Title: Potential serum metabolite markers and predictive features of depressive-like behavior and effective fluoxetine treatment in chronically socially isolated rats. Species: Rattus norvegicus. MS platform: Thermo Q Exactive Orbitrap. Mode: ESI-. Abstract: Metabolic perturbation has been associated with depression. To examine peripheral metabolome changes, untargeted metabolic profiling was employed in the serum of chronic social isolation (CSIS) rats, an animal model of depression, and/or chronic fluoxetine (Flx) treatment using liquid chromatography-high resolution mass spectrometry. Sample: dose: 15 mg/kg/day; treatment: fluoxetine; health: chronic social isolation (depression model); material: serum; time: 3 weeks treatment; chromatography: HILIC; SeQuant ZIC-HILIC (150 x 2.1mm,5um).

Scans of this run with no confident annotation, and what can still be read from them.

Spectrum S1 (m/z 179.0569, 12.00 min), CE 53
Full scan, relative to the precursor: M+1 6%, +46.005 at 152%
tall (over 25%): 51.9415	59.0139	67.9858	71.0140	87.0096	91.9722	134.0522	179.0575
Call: Ion formula probably C7H7N4O2-. Much of the strong signal is not assigned to this ion.

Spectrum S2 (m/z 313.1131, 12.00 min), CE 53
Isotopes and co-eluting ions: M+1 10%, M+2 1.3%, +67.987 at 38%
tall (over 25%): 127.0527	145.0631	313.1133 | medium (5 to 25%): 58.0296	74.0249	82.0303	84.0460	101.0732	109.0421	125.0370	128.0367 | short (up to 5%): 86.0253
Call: Ion formula probably C10H18N4NaO6-. Another ion of the same compound would help confirm this. Estimated probability 0.73.
Assigned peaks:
58.0296 C2H4NO-
74.0249 C2H4NO2-
82.0303 C4H4NO-
84.0460 C4H6NO-
101.0732 C4H9N2O-
313.1133 C10H18N4NaO6- (precursor)

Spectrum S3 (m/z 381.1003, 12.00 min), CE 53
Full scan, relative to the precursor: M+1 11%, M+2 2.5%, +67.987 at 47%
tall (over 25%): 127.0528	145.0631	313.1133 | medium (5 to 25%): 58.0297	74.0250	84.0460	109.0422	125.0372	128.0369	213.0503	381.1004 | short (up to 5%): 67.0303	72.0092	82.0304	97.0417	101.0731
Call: No annotation.

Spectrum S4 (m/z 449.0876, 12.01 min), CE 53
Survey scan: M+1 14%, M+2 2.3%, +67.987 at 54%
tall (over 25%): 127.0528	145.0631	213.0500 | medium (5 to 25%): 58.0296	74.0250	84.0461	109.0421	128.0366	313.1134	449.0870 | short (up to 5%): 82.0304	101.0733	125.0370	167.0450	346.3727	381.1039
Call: No confident match or formula.

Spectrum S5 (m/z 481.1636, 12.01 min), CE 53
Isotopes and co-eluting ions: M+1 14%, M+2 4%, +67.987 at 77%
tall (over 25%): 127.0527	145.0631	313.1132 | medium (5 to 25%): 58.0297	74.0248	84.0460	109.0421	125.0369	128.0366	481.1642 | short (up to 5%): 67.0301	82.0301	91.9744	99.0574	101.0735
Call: Likely magnesium adduct ion: MgC15H29N4O12-. Estimated probability 0.55.

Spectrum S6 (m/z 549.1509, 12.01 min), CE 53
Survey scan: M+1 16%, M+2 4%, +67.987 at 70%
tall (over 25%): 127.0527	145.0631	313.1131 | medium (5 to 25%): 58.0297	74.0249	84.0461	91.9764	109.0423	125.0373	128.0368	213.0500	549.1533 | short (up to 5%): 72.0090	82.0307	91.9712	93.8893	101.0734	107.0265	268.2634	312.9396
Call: Unknown.

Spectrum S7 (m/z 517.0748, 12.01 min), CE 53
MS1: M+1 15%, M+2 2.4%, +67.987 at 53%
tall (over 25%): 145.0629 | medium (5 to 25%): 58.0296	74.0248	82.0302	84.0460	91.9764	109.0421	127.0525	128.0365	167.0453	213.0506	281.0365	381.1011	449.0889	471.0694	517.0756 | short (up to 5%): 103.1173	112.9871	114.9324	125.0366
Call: Unassigned.

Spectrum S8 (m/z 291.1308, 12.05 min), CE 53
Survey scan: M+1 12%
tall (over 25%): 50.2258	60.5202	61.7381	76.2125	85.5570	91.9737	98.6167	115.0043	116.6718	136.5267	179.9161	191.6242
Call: Composition C10H19N4O6-; not identified further. This scan alone may not settle the call. Much of the strong signal is not assigned to this ion.

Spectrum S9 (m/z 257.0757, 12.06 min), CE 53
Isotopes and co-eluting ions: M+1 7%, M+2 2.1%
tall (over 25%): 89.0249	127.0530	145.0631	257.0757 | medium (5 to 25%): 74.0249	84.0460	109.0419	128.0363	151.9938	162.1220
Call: Unknown.

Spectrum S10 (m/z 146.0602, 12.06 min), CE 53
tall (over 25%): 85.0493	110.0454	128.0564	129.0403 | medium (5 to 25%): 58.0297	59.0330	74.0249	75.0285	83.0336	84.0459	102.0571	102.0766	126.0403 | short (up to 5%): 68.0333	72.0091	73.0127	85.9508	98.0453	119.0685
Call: Unknown. The spectrum may be mixed.

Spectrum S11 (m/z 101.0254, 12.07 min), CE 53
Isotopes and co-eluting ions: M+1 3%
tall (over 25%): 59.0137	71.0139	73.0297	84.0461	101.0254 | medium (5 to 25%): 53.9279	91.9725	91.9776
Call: No annotation.

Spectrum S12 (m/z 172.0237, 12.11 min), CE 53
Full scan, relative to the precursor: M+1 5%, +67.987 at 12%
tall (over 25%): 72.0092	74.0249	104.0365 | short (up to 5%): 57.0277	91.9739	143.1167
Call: Unassigned.

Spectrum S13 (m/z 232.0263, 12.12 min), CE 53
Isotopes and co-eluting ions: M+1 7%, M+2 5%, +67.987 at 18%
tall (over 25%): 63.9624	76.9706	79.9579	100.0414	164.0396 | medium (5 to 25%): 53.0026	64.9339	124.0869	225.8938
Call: Tentatively Methionine sulfoxide, C[S+]([O-])CCC(N)C(=O)O or a related isomer (C5H11NO3S, [M-H+HCOONa]-). Another ion of the same compound would help confirm this. Estimated probability 0.54.
Assigned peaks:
53.0026 C3HO-
76.9706 CHO2S-
100.0414 C4H6NO2-
164.0396 C5H10NO3S-

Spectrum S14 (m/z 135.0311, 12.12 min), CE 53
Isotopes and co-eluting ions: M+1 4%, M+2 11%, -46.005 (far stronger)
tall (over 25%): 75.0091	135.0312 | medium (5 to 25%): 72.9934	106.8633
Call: Ion formula probably C5H3N4O-. Much of the strong signal is not assigned to this ion.

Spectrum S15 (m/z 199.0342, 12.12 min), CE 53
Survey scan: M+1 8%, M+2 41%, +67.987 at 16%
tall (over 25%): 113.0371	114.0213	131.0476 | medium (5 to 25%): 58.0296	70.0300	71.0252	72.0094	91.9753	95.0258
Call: Unassigned.

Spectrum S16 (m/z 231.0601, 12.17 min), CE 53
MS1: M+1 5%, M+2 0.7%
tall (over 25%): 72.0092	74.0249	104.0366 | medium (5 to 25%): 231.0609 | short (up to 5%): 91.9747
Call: Unknown.

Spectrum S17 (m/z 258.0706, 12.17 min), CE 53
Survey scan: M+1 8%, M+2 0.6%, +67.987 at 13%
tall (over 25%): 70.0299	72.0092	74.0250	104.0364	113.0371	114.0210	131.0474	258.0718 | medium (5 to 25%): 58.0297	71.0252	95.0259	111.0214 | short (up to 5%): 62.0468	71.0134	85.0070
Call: Unassigned.

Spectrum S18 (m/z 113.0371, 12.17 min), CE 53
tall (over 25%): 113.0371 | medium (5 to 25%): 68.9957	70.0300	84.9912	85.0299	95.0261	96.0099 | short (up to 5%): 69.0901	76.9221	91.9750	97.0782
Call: Neutral losses: NH3 to 96.0099, H2O to 95.0261. The spectrum may be mixed.

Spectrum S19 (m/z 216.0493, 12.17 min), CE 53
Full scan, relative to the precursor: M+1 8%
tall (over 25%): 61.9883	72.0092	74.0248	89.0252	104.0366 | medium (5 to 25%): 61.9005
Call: No confident match or formula.

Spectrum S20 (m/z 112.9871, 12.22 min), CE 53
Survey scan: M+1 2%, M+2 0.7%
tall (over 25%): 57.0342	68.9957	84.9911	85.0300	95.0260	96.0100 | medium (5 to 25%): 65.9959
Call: Unassigned.

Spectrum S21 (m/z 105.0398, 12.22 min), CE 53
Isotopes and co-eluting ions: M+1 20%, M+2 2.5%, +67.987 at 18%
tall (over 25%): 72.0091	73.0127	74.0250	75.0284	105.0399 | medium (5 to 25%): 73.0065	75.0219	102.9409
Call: Unassigned.

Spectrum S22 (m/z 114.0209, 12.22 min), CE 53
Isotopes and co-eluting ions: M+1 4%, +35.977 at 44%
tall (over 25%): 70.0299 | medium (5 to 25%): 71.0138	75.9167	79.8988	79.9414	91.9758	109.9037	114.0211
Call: No annotation.
